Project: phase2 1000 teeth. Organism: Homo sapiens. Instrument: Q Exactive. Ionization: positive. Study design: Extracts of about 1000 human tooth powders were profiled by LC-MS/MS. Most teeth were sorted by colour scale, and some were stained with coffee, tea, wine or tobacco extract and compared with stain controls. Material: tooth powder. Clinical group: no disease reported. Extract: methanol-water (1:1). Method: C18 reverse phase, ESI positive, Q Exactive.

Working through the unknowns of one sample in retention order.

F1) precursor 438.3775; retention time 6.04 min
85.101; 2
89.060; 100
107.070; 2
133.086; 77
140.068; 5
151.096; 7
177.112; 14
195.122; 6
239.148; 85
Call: Ion C23H52NO6+, likely [M+NH4]+ of C23H48O6; structure open. Class: Organooxygen compounds. (p = 0.89).
Structure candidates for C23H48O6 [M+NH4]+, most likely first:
2-[2-[2-[2-(2-tridecoxyethoxy)ethoxy]ethoxy]ethoxy]ethanol, CCCCCCCCCCCCCOCCOCCOCCOCCOCCO: 0.20
CCCCCCCCCCCC(C)OCCOCCOCCOCCOCCO (in silico): 0.11
not listed: 0.69
Assigned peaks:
m/z 239.148 C10H23O6+ loss of C13H29N
m/z 195.122 C8H19O5+
m/z 151.096 C6H15O4+

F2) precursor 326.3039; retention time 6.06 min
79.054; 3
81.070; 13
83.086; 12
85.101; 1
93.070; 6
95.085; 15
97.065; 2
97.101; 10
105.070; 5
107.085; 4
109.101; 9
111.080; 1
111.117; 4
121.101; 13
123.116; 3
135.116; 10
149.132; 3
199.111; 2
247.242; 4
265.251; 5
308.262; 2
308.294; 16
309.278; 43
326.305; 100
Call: A weak lead: NAE 18:1, C20H39NO2, [M+H]+. (p = 0.53).
Assigned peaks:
m/z 326.305 C20H40NO2+ precursor
m/z 309.278 C20H37O2+ loss of NH3
m/z 308.294 C20H38NO+ loss of H2O
m/z 247.242 C18H31+ loss of C2H9NO2
m/z 149.132 C11H17+ loss of C9H23NO2
m/z 135.116 C10H15+ loss of C10H25NO2
m/z 123.116 C9H15+
m/z 121.101 C9H13+
m/z 111.117 C8H15+
m/z 109.101 C8H13+
m/z 107.085 C8H11+
m/z 105.070 C8H9+
m/z 97.101 C7H13+
m/z 97.065 C6H9O+
m/z 95.085 C7H11+
m/z 93.070 C7H9+
m/z 83.086 C6H11+
m/z 81.070 C6H9+
m/z 79.054 C6H7+

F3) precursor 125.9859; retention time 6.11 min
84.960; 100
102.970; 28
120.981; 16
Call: Probably not a sample metabolite as such: calcium adduct ion, CaC3H4NO2+. (p = 0.65)

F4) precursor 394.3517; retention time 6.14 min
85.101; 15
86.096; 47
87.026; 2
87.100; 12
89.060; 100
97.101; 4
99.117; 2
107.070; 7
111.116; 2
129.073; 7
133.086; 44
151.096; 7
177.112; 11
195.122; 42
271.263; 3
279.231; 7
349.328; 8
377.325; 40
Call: Tentative composition C21H48NO5+. (p = 0.60).
Assigned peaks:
m/z 377.325 C21H45O5+ loss of NH3
m/z 195.122 C8H19O5+ loss of C13H29N
m/z 151.096 C6H15O4+
m/z 107.070 C4H11O3+
m/z 85.101 C6H13+

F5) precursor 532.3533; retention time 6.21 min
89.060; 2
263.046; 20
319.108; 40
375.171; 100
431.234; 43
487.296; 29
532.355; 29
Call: Neutral losses: C2H7N to 487.296. Candidate ion formulas, none certain: C31H51NO4P+, score 0.43. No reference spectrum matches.

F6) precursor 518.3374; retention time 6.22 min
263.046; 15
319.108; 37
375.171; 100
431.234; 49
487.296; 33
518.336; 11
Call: Neutral losses: CH5N to 487.296. Candidate ion formulas, none certain: C30H49NO4P+, score 0.40. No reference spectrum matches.

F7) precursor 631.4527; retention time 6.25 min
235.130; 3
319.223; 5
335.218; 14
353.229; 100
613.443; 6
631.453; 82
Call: Ion C36H64NaO7+, likely [M+Na]+ of C36H64O7; structure open. (p = 0.72).
Assigned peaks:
m/z 631.453 C36H64NaO7+ precursor
m/z 613.443 C36H62NaO6+ loss of H2O
m/z 353.229 C18H34NaO5+
m/z 335.218 C18H32NaO4+
m/z 319.223 C18H32NaO3+

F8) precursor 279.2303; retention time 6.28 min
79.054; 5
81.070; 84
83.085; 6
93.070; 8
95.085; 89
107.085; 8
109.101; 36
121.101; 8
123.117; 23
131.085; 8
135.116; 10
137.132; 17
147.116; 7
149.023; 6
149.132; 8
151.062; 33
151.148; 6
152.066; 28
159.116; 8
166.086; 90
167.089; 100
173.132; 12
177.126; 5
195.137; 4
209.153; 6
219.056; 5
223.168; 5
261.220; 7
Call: Tentative composition C18H31O2+.
